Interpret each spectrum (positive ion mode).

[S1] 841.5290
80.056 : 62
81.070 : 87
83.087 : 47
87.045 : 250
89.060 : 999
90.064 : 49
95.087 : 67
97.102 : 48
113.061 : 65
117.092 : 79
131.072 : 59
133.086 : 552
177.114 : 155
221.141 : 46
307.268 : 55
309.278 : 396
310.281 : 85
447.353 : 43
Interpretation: Likely formula C40H82O15 ([M+K]+, ion C40H82KO15+). Likely class: Organooxygen compounds. This ion alone may not settle the call. RT 5.5 min.

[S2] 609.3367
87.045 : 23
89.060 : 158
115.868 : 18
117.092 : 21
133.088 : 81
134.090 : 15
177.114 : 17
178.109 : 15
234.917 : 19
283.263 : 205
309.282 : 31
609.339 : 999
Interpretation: [M+Na]+ of C34H50O8; best candidate, uncertain: Cc1cc(CCC(=O)OCCOCCOCCOC(=O)CCc2cc(C)c(O)c(C(C)(C)C)c2)cc(C(C)(C)C)c1O. This ion alone may not settle the call. RT 5.5 min.

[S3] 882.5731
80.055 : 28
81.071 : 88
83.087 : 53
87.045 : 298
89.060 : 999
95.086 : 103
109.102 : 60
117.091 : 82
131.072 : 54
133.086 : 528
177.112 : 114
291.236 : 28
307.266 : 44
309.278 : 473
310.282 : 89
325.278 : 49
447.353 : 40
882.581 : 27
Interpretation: Small ions: 133.086 C6H13O3+, 117.091 C6H13O2+, 95.086 C7H11+, 89.060 C4H9O2+, 87.045 C4H7O2+, 81.071 C6H9+. No confident formula. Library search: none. RT 5.5 min.

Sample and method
Listed for the study as a whole: Homo sapiens, environmental samples
Acquired on: Orbitrap (Q-Exactive)
Preparation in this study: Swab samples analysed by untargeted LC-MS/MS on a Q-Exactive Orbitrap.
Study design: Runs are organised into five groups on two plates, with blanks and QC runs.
Material: swab
Repository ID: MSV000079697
